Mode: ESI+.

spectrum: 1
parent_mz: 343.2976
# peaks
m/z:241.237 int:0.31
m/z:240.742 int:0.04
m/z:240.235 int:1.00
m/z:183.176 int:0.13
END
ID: Tentative composition C19H39N2O3+. Another ion of the same compound would help confirm this. Some main peaks are unassigned, so the spectrum may be mixed. Observed at 5.9 min.

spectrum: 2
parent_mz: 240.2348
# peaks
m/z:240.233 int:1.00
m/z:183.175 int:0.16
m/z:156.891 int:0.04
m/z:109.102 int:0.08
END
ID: Tentative composition C15H30NO+. A better scan would help confirm this. Observed at 5.9 min.
Annotated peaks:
109.102 C8H13+
183.175 C12H23O+ (loss of C3H7N)
240.233 precursor

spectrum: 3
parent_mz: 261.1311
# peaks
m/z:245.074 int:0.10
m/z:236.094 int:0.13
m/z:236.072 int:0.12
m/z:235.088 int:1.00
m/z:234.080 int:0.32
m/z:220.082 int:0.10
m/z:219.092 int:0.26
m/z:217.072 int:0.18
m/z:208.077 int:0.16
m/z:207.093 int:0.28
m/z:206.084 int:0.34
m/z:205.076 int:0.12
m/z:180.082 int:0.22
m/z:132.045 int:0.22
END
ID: Likely calcium adduct ion: CaC10H25N2OS+. Observed at 6.2 min.

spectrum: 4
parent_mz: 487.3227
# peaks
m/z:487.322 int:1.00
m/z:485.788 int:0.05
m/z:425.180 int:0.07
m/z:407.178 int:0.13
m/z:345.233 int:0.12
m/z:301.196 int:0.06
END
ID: Composition C24H48NaO8+; not identified further. Another ion of the same compound would help confirm this. Observed at 8.1 min.

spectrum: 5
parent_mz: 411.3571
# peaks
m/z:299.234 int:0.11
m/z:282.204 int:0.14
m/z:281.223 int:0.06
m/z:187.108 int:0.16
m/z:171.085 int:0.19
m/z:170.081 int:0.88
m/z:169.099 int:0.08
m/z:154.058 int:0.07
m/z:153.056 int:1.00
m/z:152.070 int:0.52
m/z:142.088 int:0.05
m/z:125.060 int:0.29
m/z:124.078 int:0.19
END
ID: Low-mass fragments fit 142.088 C7H12NO2+, 124.078 C7H10NO+. No confident formula. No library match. Observed at 7.7 min.

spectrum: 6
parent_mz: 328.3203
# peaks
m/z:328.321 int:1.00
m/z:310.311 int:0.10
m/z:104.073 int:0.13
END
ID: Composition C20H42NO2+; not identified further. A better scan would help confirm this. Observed at 8.0 min.

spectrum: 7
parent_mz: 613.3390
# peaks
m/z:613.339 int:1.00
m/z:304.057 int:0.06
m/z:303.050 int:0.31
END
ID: Composition C26H54NaO14+; not identified further. Another ion of the same compound would help confirm this. Observed at 3.7 min.

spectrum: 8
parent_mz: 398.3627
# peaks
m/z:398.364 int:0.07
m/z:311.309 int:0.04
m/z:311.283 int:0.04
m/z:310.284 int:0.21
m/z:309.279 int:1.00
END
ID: [M]+ of C24H48NO3; a weak lead is CCCCCCCCC=CCCCCCCCC(=O)OCC[N+](C)(C)CCO or something close to it. Class: Fatty Acyls. Observed at 8.3 min.
Annotated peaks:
309.279 C20H37O2+ (loss of C4H11NO)
398.364 precursor
Ranked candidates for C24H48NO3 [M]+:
CCCCCCCCC=CCCCCCCCC(=O)OCC[N+](C)(C)CCO 0.58
something else 0.42

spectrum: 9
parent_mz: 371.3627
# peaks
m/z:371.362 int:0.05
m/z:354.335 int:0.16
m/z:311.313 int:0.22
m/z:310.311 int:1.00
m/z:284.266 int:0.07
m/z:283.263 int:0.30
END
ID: Likely formula C22H46N2O2 ([M+H]+, ion C22H47N2O2+). Observed at 8.1 min.
Annotated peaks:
283.263 C18H35O2+ (loss of C4H12N2)
310.311 C20H40NO+ (loss of C2H7NO)
354.335 C22H44NO2+ (loss of NH3)
371.362 precursor
Ranked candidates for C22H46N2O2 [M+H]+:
N-[2-(2-hydroxyethylamino)ethyl]octadecanamide, CCCCCCCCCCCCCCCCCC(=O)NCCNCCO 0.30
N-(2-aminoethyl)-N-(2-hydroxyethyl)octadecanamide, CCCCCCCCCCCCCCCCCC(=O)N(CCN)CCO 0.03
something else 0.67

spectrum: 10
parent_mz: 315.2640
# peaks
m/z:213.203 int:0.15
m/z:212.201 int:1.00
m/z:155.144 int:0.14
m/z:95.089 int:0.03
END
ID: [M+H]+ of C17H34N2O3; best candidate, uncertain: 2-[3-(decanoylamino)propyl-dimethylazaniumyl]acetate, CCCCCCCCCC(=O)NCCC[N+](C)(C)CC(=O)[O-]. Observed at 5.1 min.
Annotated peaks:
155.144 C10H19O+
212.201 C13H26NO+
Ranked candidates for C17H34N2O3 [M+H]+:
2-[3-(decanoylamino)propyl-dimethylazaniumyl]acetate, CCCCCCCCCC(=O)NCCC[N+](C)(C)CC(=O)[O-] 0.54
something else 0.46

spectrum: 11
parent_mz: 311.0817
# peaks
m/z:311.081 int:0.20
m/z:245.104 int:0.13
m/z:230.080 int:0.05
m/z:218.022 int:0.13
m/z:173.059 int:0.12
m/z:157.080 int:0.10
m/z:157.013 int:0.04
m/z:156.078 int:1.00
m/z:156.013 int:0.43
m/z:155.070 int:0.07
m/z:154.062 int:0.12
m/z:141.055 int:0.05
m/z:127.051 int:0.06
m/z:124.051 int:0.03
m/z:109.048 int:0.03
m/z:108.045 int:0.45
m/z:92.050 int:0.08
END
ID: [M+H]+ of C12H14N4O4S, probably Sulfadimethoxine, COc1cc(NS(=O)(=O)c2ccc(N)cc2)nc(OC)n1. Class: Benzene and substituted derivatives. Observed at 4.4 min.
Annotated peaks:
92.050 C6H6N+ (*c1ccc(N)cc1)
108.045 C6H6NO+
127.051 C5H7N2O2+
141.055 C7H9O3+
154.062 C6H8N3O2+ (*Nc1cc(OC)nc(OC)n1)
155.070 C8H11O3+
156.013 C6H6NO2S+ (*S(=O)(=O)c1ccc(N)cc1)
218.022 C6H8N3O4S+ (*S(=O)(=O)Nc1cc(OC)nc(OC)n1)
245.104 C12H13N4O2+ (loss of H2O2S)
311.081 precursor
Ranked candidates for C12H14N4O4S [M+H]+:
Sulfadimethoxine, COc1cc(NS(=O)(=O)c2ccc(N)cc2)nc(OC)n1 0.78
sulphamoprine, COc1cc(OC)nc(NS(=O)(=O)c2ccc(N)cc2)n1 0.09
Sulfadoxine, COc1ncnc(NS(=O)(=O)c2ccc(N)cc2)c1OC 0.05
something else 0.08

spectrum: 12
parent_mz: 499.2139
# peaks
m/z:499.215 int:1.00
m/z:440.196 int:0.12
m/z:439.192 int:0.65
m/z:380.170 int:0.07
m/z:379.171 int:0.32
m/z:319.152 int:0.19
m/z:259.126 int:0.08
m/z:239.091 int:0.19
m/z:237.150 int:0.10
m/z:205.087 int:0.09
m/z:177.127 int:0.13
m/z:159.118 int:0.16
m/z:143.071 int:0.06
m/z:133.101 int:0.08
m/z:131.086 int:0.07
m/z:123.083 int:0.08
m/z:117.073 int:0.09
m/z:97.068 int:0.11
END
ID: Neutral losses: C2H4O2 to 439.192, C6H12O6 to 319.152. No confident formula. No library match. Observed at 5.2 min.

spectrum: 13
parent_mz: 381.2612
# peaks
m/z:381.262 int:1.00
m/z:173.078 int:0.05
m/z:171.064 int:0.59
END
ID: Tentative composition C20H38NaO5+. Observed at 6.7 min.
Annotated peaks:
173.078 C6H14NaO4+
381.262 precursor

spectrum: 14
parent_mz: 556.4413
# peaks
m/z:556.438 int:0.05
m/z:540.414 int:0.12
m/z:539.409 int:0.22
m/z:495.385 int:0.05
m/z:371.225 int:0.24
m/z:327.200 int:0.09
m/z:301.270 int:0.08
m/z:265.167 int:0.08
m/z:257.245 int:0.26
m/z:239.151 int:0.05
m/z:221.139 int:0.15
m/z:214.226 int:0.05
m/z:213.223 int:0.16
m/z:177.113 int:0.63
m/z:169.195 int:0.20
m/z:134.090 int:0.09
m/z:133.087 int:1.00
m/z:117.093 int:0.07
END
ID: [M+NH4]+ of C28H58O9; a weak lead is Octaethylene glycol monododecyl ether, CCCCCCCCCCCCOCCOCCOCCOCCOCCOCCOCCOCCO or something close to it. Class: Organooxygen compounds. Observed at 8.4 min.
Annotated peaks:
117.093 C6H13O2+
169.195 C12H25+
213.223 C14H29O+
221.139 C10H21O5+
257.245 C16H33O2+
301.270 C18H37O3+
327.200 C14H31O8+
371.225 C16H35O9+
495.385 C26H55O8+ (loss of C2H7NO)
539.409 C28H59O9+ (loss of NH3)
540.414 C27H58NO9+ (loss of CH4)
556.438 precursor
Ranked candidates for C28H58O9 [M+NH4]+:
Octaethylene glycol monododecyl ether, CCCCCCCCCCCCOCCOCCOCCOCCOCCOCCOCCOCCO 0.60
something else 0.40

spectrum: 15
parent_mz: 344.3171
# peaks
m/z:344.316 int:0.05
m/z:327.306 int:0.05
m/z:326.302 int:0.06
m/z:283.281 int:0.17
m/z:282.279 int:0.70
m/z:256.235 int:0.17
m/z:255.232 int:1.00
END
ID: Tentative composition C20H42NO3+. Observed at 7.4 min.
Annotated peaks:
255.232 C16H31O2+ (loss of C4H11NO)
282.279 C18H36NO+ (loss of C2H6O2)
326.302 C20H40NO2+ (loss of H2O)
344.316 precursor

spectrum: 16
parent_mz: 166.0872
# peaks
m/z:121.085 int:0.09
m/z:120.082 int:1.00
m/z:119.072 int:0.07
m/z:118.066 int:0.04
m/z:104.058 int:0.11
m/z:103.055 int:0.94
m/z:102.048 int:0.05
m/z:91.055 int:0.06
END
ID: [M+H]+ of C9H11NO2; best candidate, uncertain: Phenylalanine, NC(Cc1ccccc1)C(=O)O. Observed at 0.6 min.
Annotated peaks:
91.055 C7H7+ (loss of C2H5NO2)
103.055 C8H7+ (loss of CH5NO2)
118.066 C8H8N+ (loss of CH4O2)
120.082 C8H10N+ (loss of CH2O2)
Ranked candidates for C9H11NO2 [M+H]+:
Phenylalanine, NC(Cc1ccccc1)C(=O)O 0.67
something else 0.33

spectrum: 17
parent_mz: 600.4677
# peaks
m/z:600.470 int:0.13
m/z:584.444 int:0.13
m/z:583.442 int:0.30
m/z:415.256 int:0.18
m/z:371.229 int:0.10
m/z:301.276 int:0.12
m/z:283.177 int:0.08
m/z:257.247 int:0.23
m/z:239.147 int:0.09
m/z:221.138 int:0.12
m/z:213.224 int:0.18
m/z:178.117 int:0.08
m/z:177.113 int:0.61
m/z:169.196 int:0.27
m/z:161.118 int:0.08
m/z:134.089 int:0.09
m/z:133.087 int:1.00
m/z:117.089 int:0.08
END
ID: [M+NH4]+ of C30H62O10; a weak lead is Polidocanol, CCCCCCCCCCCCOCCOCCOCCOCCOCCOCCOCCOCCOCCO or something close to it. Class: Organooxygen compounds. Observed at 8.4 min.
Annotated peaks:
161.118 C8H17O3+
169.196 C12H25+
221.138 C10H21O5+
239.147 C10H23O6+
257.247 C16H33O2+
283.177 C12H27O7+
301.276 C18H37O3+
371.229 C16H35O9+
415.256 C18H39O10+
583.442 C30H63O10+ (loss of NH3)
600.470 precursor
Ranked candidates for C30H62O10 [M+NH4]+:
Polidocanol, CCCCCCCCCCCCOCCOCCOCCOCCOCCOCCOCCOCCOCCO 0.58
something else 0.42

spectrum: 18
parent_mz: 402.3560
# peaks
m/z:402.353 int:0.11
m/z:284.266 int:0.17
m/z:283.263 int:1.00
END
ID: [M]+ of C23H48NO4; probably 2-hexadecanoyloxyethyl-bis(2-hydroxyethyl)-methylazanium, CCCCCCCCCCCCCCCC(=O)OCC[N+](C)(CCO)CCO or a near isomer. Observed at 8.0 min.
Annotated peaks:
283.263 C18H35O2+
402.353 precursor
Ranked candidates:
2-hexadecanoyloxyethyl-bis(2-hydroxyethyl)-methylazanium, CCCCCCCCCCCCCCCC(=O)OCC[N+](C)(CCO)CCO as [M]+ 0.70
2-[2-[2-(methylamino)ethoxy]ethoxy]ethyl hexadecanoate, CCCCCCCCCCCCCCCC(=O)OCCOCCOCCNC as [M+H]+ 0.05
something else 0.25

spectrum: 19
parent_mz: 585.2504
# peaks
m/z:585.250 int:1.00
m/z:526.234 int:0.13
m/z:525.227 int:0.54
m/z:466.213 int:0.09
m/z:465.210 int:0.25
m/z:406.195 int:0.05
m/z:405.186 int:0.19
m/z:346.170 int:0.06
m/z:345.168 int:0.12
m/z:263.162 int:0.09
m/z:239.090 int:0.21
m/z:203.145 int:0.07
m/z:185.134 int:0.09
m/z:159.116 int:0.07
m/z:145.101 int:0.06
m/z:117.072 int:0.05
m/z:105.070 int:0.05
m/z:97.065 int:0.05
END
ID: Tentative composition C26H42NaO13+. Observed at 5.6 min.
Annotated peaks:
97.065 C6H9O+
105.070 C8H9+
145.101 C11H13+
185.134 C14H17+
345.168 C18H26NaO5+
405.186 C20H30NaO7+
525.227 C24H38NaO11+ (loss of C2H4O2)
585.250 precursor

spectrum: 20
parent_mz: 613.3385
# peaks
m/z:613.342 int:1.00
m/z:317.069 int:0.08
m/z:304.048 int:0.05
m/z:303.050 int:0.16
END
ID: Composition C26H54NaO14+; not identified further. Another ion of the same compound would help confirm this. Observed at 3.7 min.

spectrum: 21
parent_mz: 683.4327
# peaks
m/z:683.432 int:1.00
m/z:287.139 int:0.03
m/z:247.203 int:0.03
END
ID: [M+H]+ of C37H62O11; best candidate, uncertain: Dereplicator Identification - 26-deoxylaidlomycin, CCC(=O)OC(C(C)C(=O)O)C(C)C1OC2(CCC(C)(C3CCC(C)(C4OC(C5OC(C)(O)C(C)CC5C)CC4C)O3)O2)CC(O)C1C. A better scan would help confirm this. Observed at 8.2 min.
Annotated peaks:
247.203 C17H27O+
683.432 precursor
Ranked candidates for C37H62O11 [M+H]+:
Dereplicator Identification - 26-deoxylaidlomycin, CCC(=O)OC(C(C)C(=O)O)C(C)C1OC2(CCC(C)(C3CCC(C)(C4OC(C5OC(C)(O)C(C)CC5C)CC4C)O3)O2)CC(O)C1C 0.58
CCC(=O)OC(C(C)C(=O)O)C(C)C1OC2(CCC1C)CCC(C)(C1CCC(C)(C3OC(C4OC(O)(CO)C(C)CC4C)CC3C)O1)O2 (in silico) 0.03
something else 0.39

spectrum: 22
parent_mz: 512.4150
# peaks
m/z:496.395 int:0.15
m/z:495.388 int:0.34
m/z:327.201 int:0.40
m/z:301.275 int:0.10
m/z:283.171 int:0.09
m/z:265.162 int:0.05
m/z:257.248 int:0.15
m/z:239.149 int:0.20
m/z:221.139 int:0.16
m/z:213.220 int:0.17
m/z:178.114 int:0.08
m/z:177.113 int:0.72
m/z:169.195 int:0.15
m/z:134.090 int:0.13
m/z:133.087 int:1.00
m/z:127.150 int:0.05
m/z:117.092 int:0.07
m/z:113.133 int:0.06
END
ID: [M+NH4]+ of C26H54O8; a weak lead is Dodecylheptaglycol, CCCCCCCCCCCCOCCOCCOCCOCCOCCOCCOCCO or something close to it. Class: Organooxygen compounds. Observed at 8.5 min.
Annotated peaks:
113.133 C8H17+
117.092 C6H13O2+
169.195 C12H25+
213.220 C14H29O+
221.139 C10H21O5+
239.149 C10H23O6+
257.248 C16H33O2+
327.201 C14H31O8+
495.388 C26H55O8+ (loss of NH3)
Ranked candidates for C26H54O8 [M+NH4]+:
Dodecylheptaglycol, CCCCCCCCCCCCOCCOCCOCCOCCOCCOCCOCCO 0.64
something else 0.36

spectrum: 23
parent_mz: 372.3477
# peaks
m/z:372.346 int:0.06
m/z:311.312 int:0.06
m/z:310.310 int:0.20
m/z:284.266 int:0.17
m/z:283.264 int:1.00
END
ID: Likely formula C22H45NO3 ([M+H]+, ion C22H46NO3+). Observed at 8.1 min.
Annotated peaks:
283.264 C18H35O2+ (loss of C4H11NO)
310.310 C20H40NO+ (loss of C2H6O2)
372.346 precursor
Ranked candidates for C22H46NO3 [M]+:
2-hexadecanoyloxyethyl-(2-hydroxyethyl)-dimethylazanium, CCCCCCCCCCCCCCCC(=O)OCC[N+](C)(C)CCO 0.11
something else 0.89

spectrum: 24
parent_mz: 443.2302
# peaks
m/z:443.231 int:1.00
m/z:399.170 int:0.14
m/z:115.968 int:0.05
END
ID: Composition C28H31N2O3+; not identified further. Class: Benzopyrans. A better scan would help confirm this. Observed at 6.6 min.
Annotated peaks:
399.170 C25H23N2O3+ (loss of C3H8)
443.231 precursor

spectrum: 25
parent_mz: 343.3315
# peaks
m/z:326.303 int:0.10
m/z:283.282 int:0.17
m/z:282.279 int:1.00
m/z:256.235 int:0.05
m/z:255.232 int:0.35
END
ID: Likely formula C20H42N2O2 ([M+H]+, ion C20H43N2O2+). Observed at 7.4 min.
Annotated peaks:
255.232 C16H31O2+ (loss of C4H12N2)
282.279 C18H36NO+ (loss of C2H7NO)
326.303 C20H40NO2+ (loss of NH3)
Ranked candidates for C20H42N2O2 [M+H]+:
N-[2-(2-hydroxyethylamino)ethyl]hexadecanamide, CCCCCCCCCCCCCCCC(=O)NCCNCCO 0.30
CCCCCCCCCCCCCCCC(=O)N(CCN)CCO (in silico) 0.09
something else 0.61

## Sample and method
Source given for the study: Homo sapiens
MS platform: maXis
This injection: health: asthma; material: child mattress dust
Study: Mattress Dust
Tags: asthma
